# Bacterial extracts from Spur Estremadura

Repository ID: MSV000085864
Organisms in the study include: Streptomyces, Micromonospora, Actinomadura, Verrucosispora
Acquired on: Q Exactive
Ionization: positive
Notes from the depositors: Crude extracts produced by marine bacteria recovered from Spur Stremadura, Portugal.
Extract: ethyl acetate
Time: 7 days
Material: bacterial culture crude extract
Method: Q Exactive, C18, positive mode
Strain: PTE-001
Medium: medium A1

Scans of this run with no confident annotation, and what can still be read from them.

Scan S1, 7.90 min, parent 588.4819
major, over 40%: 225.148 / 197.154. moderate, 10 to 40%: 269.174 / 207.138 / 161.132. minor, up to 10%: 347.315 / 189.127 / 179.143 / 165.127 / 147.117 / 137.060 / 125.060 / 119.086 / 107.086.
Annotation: Ranked ion formulas (unconfirmed): C33H66NO7+ 0.55. If C33H66NO7+: fragment formulas: 347.315 C20H43O4+, 269.174 C15H25O4+, 225.148 C13H21O3+, 207.138 C13H19O2+, 197.154 C12H21O2+, 189.127 C13H17O+, 179.143 C12H19O+, 165.127 C11H17O+, 161.132 C12H17+, 147.117 C11H15+, 137.060 C8H9O2+, 125.060 C7H9O2+, 119.086 C9H11+, 107.086 C8H11+. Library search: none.

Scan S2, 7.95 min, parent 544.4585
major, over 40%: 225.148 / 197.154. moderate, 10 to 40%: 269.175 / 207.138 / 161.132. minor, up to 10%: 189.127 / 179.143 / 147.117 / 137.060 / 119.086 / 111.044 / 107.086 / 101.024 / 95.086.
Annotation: Fragments with one fitting formula: 161.132 C12H17+, 147.117 C11H15+, 137.060 C8H9O2+, 119.086 C9H11+. Ranked ion formulas (unconfirmed): C31H62NO6+ 0.49. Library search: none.

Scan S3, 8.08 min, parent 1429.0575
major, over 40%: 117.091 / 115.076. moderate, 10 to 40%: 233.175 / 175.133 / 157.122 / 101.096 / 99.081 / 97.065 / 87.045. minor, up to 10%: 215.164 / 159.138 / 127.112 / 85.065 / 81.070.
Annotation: Fragments with one fitting formula: 159.138 C9H19O2+, 157.122 C9H17O2+, 117.091 C6H13O2+, 115.076 C6H11O2+, 101.096 C6H13O+, 99.081 C6H11O+, 97.065 C6H9O+, 85.065 C5H9O+. No confident formula. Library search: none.

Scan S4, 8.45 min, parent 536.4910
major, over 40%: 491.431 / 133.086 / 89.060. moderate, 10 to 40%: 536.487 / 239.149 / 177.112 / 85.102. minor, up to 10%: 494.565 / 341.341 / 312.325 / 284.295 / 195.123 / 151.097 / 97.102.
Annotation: Fragments with one fitting formula: 133.086 C6H13O3+, 97.102 C7H13+, 89.060 C4H9O2+, 85.102 C6H13+. Possible markers: 133.086 (polyethylene glycol unit), 89.060 (polyethylene glycol unit). No confident formula. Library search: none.

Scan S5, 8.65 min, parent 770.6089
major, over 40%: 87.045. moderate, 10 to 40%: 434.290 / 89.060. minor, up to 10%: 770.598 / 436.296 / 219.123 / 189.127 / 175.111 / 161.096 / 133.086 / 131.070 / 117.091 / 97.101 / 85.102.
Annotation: Fragments with one fitting formula: 89.060 C4H9O2+, 87.045 C4H7O2+, 85.102 C6H13+. No confident formula. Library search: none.

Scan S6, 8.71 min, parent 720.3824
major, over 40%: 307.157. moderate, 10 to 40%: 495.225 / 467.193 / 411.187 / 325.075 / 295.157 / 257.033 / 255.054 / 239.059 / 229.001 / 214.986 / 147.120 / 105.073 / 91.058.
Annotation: No confident formula. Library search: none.

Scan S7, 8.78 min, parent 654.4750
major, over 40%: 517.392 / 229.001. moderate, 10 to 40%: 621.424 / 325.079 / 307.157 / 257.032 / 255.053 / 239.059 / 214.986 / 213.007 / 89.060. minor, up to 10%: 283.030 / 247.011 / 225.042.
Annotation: Fragments with one fitting formula: 89.060 C4H9O2+. No confident formula. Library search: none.

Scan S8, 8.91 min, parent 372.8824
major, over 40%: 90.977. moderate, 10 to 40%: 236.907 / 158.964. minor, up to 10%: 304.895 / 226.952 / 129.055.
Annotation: Reads as inorganic or metal-containing ion. Confidence 0.80.
